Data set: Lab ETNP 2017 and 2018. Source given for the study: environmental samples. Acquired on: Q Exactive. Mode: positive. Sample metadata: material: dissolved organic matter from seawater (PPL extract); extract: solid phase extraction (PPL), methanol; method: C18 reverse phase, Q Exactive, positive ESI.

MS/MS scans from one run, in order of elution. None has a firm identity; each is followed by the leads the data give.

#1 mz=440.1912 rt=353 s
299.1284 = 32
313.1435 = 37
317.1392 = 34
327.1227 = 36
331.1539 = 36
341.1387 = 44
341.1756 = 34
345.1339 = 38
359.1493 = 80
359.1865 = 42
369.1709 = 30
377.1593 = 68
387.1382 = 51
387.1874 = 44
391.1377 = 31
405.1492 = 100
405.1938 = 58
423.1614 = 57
Main product ions: 377.1593 C20H25O7+, 359.1493 C20H23O6+, 345.1339 C19H21O6+, 341.1387 C20H21O5+. C21H30NO9+; most likely C21H26O9 as [M+NH4]+. No structure assigned. Confidence 0.93.

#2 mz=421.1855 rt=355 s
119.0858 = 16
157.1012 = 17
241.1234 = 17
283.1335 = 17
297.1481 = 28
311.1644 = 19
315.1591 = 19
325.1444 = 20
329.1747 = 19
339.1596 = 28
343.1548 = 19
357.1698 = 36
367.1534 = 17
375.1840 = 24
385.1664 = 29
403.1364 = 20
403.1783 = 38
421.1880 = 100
Mass differences fit 3 H2O to 367.1534, CH2O2 + H2O to 357.1698, C6H12O6 to 241.1234. Peaks explained: 357.1698 C21H25O5+, 343.1548 C20H23O5+, 339.1596 C21H23O4+, 325.1444 C20H21O4+, 311.1644 C20H23O3+, 297.1481 C19H21O3+. C22H29O8+; most likely C22H28O8 as [M+H]+. No structure assigned. Confidence 0.89.

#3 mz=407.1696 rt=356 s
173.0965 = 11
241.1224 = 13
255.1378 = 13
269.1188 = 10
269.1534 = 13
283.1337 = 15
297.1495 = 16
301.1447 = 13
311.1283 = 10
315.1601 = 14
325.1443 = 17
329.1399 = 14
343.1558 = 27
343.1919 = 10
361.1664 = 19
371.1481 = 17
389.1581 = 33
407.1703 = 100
Mass differences fit 2 H2O to 371.1481. Fragments: 371.1481 C21H23O6+, 325.1443 C20H21O4+, 297.1495 C19H21O3+, 283.1337 C18H19O3+. C21H27O8+; most likely C21H26O8 as [M+H]+. No structure assigned. Confidence 0.74.

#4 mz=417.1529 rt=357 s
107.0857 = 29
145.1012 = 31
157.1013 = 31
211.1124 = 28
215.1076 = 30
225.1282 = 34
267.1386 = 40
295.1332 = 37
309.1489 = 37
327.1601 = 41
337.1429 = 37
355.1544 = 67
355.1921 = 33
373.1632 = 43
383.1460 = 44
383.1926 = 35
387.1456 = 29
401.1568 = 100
Mass differences fit CO2 to 373.1632. Ion formula probably C20H26NaO8+. Another ion of the same compound would help confirm this. Confidence 0.71.

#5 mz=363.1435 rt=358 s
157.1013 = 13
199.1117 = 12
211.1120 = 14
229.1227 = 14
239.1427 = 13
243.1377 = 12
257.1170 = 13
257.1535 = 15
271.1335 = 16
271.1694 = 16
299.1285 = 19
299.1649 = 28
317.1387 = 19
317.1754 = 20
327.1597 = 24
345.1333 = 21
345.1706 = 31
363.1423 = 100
Mass differences fit H2O to 345.1333, CH2O2 to 317.1387, CH2O2 + H2O to 299.1285. Main product ions: 345.1333 C19H21O6+, 317.1387 C18H21O5+, 299.1285 C18H19O4+, 271.1335 C17H19O3+, 257.1535 C17H21O2+, 229.1227 C15H17O2+. C19H23O7+; most likely C19H22O7 as [M+H]+. No structure assigned. Confidence 0.91.

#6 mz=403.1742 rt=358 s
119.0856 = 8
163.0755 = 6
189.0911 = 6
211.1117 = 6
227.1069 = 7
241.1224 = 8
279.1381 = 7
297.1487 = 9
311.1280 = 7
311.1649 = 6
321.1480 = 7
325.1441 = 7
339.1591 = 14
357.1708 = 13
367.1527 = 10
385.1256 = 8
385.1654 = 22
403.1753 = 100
Mass differences fit 2 H2O to 367.1527, CH2O2 + H2O to 339.1591, C6H10O5 to 241.1224. Peaks explained: 385.1654 C22H25O6+, 339.1591 C21H23O4+. Ion formula probably C22H27O7+. Confidence 0.54.

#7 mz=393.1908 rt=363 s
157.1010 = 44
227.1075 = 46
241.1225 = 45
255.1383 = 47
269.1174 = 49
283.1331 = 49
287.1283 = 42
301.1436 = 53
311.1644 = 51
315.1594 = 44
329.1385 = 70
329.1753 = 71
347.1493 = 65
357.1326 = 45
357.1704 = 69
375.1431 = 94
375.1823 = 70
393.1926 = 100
Mass differences fit 2 H2O to 357.1704, C2H6O to 347.1493, CH2O2 + H2O to 329.1753. Assigned ions: 357.1704 C21H25O5+, 347.1493 C19H23O6+, 329.1753 C20H25O4+, 329.1385 C19H21O5+, 311.1644 C20H23O3+, 301.1436 C18H21O4+. C21H29O7+; most likely C21H28O7 as [M+H]+. No structure assigned. Confidence 0.89.

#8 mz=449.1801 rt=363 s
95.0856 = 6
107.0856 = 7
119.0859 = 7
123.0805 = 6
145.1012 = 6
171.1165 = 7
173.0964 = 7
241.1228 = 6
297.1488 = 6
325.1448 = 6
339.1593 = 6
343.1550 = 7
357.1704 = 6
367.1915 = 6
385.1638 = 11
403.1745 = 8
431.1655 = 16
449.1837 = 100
Mass differences fit CH2O2 to 403.1745, CH2O2 + H2O to 385.1638. Ion formula probably C23H29O9+. This scan alone may not settle the call. Confidence 0.81.

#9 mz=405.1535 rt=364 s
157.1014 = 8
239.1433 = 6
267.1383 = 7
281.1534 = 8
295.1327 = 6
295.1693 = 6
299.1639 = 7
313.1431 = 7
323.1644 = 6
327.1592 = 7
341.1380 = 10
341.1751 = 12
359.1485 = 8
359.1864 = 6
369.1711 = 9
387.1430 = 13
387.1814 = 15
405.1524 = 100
Mass differences fit H2O to 387.1430, CH2O2 to 359.1485, CH2O2 + H2O to 341.1380. Ion formula probably C21H25O8+. This scan alone may not settle the call. Confidence 0.78.

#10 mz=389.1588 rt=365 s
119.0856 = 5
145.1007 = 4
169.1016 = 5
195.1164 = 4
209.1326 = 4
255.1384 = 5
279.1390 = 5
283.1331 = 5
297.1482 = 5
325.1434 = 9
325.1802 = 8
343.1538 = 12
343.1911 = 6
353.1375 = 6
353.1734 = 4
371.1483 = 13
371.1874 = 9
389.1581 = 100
Mass differences fit H2O to 371.1483, 2 H2O to 353.1375, CH2O2 to 343.1538, CH2O2 + H2O to 325.1434. Ion formula probably C21H25O7+. This scan alone may not settle the call. Confidence 0.85.

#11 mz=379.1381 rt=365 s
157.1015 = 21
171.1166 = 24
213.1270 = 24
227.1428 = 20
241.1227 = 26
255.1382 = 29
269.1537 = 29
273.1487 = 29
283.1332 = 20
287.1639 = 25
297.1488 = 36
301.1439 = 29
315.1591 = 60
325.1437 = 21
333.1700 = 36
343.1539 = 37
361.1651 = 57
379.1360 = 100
Fragments with one fitting formula: 171.1166 C13H15+, 157.1015 C12H13+. No confident formula. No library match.

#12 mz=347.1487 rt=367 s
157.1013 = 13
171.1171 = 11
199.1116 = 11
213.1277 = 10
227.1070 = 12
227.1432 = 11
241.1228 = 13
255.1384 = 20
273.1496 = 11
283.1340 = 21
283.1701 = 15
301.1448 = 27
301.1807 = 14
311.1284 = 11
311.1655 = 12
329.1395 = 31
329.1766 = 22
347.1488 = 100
Mass differences fit H2O to 329.1395, CH2O2 + H2O to 283.1340, C2H2O3 to 273.1496, C6H8O6 to 171.1171. Fragments: 329.1395 C19H21O5+, 283.1340 C18H19O3+, 255.1384 C17H19O2+. C19H23O6+; most likely C19H22O6 as [M+H]+. No structure assigned. Confidence 0.78.
Candidates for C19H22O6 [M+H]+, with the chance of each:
  17% Gibberellic acid, C=C1CC23CC1(O)CCC2C12C=CC(O)C(C)(C(=O)O1)C2C3C(=O)O
  6% Ponalactone A, CC(C)C1OC(=O)C=C2C1=CC1OC(=O)C3(C)C(O)C4OC4C2(C)C13
  77% other

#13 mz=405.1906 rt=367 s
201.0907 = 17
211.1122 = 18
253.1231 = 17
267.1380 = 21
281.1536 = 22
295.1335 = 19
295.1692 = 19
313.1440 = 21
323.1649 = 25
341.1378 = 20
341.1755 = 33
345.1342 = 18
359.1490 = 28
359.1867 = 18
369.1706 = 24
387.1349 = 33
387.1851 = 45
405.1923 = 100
Mass differences fit 2 H2O to 369.1706, C2H6O to 359.1490, CH2O2 + H2O to 341.1755. Assigned ions: 359.1490 C20H23O6+, 341.1755 C21H25O4+, 323.1649 C21H23O3+. C22H29O7+; most likely C22H28O7 as [M+H]+. No structure assigned. Confidence 0.83.

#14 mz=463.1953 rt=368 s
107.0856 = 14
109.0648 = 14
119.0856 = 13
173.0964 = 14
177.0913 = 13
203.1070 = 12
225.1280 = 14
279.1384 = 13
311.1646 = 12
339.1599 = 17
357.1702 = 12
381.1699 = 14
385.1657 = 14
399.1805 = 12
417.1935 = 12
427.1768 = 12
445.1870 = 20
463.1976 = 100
Mass differences fit CH2O2 + H2O to 399.1805. Ion formula C24H31O9+; adduct and structure open. This scan alone may not settle the call. Confidence 0.94.

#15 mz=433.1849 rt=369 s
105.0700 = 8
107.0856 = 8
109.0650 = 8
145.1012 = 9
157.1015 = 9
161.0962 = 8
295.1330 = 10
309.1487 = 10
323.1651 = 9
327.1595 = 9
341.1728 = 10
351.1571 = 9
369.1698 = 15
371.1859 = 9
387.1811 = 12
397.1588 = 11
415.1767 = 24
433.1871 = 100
Mass differences fit CH2O2 + H2O to 369.1698. Fragment formulas: 415.1767 C23H27O7+, 387.1811 C22H27O6+, 369.1698 C22H25O5+, 327.1595 C20H23O4+, 309.1487 C20H21O3+, 295.1330 C19H19O3+. Ion formula probably C23H29O8+. Confidence 0.75.

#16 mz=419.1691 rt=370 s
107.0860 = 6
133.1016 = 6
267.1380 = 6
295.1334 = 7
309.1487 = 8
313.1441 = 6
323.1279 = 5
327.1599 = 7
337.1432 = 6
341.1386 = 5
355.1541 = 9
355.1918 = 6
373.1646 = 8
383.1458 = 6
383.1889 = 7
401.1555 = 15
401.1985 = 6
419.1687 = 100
Mass differences fit CH2O2 to 373.1646, CH2O2 + H2O to 355.1541. Peaks explained: 373.1646 C21H25O6+, 355.1541 C21H23O5+, 327.1599 C20H23O4+, 309.1487 C20H21O3+. Ion formula probably C22H27O8+. Confidence 0.73.

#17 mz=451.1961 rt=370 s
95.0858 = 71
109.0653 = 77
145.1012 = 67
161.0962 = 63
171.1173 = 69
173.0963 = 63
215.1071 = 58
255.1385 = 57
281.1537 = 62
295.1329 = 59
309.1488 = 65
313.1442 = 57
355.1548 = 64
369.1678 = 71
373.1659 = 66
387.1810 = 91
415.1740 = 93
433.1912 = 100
Mass differences fit CH2O2 + H2O to 387.1810. Fragment formulas: 387.1810 C22H27O6+, 109.0653 C7H9O+. Ion formula probably C23H31O9+. Confidence 0.81.

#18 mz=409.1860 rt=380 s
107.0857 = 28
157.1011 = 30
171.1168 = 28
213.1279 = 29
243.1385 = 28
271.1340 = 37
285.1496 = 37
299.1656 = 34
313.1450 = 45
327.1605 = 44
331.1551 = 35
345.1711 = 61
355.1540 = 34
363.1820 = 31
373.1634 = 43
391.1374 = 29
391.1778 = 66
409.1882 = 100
Mass differences fit 3 H2O to 355.1540, CH2O2 + H2O to 345.1711. Fragments: 345.1711 C20H25O5+, 331.1551 C19H23O5+, 285.1496 C18H21O3+, 271.1340 C17H19O3+. C21H29O8+; most likely C21H28O8 as [M+H]+. No structure assigned. Confidence 0.93.

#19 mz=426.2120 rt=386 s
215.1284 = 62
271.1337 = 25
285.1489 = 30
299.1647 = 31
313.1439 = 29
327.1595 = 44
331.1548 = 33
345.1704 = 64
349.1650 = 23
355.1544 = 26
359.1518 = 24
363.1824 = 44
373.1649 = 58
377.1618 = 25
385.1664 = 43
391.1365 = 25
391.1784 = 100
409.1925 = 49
Fragment formulas: 373.1649 C21H25O6+, 345.1704 C20H25O5+, 327.1595 C20H23O4+, 215.1284 C11H19O4+. C21H32NO8+; most likely C21H28O8 as [M+NH4]+. No structure assigned. Confidence 0.95.

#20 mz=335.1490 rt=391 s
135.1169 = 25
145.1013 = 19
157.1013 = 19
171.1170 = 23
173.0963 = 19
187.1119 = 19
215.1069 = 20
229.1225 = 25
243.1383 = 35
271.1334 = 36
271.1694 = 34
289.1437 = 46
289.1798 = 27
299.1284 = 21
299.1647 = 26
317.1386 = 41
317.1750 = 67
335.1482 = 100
Mass differences fit H2O to 317.1386, 2 H2O to 299.1284, CH2O2 to 289.1437, CH2O2 + H2O to 271.1334. Peaks explained: 317.1386 C18H21O5+, 289.1437 C17H21O4+, 271.1334 C17H19O3+, 243.1383 C16H19O2+, 229.1225 C15H17O2+, 135.1169 C10H15+. C18H23O6+; most likely C18H22O6 as [M+H]+. No structure assigned. Confidence 0.74.

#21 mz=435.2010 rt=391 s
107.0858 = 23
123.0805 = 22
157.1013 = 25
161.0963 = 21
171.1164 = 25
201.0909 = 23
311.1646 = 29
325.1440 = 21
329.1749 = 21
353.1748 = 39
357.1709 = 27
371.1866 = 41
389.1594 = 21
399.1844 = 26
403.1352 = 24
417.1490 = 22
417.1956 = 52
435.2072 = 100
Mass differences fit C2H6O to 389.1594. Assigned ions: 371.1866 C22H27O5+, 357.1709 C21H25O5+, 353.1748 C22H25O4+, 311.1646 C20H23O3+. Ion formula probably C23H31O8+. Confidence 0.81.
Candidates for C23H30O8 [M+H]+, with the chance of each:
  13% COC(=O)C1CC(OC(C)=O)C(=O)C2C1(C)CCC1C(O)OC(c3ccoc3)CC12C
  87% other

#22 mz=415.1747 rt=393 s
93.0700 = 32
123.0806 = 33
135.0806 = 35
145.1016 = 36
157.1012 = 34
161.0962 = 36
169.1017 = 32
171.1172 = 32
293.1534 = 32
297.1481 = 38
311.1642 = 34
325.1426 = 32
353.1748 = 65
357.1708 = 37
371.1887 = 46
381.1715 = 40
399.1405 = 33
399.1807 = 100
Ion formula probably C23H27O7+. May be an in-source fragment. Confidence 0.57.

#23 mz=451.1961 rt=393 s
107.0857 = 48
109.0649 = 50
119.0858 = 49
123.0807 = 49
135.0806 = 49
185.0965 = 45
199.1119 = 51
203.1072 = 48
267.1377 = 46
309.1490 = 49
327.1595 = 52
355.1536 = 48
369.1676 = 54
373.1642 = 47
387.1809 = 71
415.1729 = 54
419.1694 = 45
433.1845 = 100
Mass differences fit CH4O to 419.1694, CH2O2 + H2O to 387.1809. Assigned ions: 387.1809 C22H27O6+, 327.1595 C20H23O4+, 199.1119 C14H15O+, 109.0649 C7H9O+. C23H31O9+; most likely C23H30O9 as [M+H]+. No structure assigned. Confidence 0.83.

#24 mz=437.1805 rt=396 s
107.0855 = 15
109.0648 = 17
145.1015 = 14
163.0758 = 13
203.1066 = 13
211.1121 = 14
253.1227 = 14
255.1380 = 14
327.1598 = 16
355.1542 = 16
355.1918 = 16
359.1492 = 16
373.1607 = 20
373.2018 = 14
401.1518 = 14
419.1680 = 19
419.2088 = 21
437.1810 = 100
Peaks explained: 327.1598 C20H23O4+, 109.0648 C7H9O+. C22H29O9+; most likely C22H28O9 as [M+H]+. No structure assigned. Confidence 0.85.

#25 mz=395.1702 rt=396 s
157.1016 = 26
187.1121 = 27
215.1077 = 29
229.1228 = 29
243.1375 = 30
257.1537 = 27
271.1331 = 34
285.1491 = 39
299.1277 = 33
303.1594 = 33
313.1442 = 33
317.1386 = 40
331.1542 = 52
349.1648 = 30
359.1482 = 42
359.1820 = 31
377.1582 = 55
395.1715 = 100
Mass differences fit 2 H2O to 359.1482, CH2O2 to 349.1648, CH2O2 + H2O to 331.1542, C6H12O6 to 215.1077. Fragments: 359.1482 C20H23O6+, 331.1542 C19H23O5+. C20H27O8+; most likely C20H26O8 as [M+H]+. No structure assigned. Confidence 0.97.
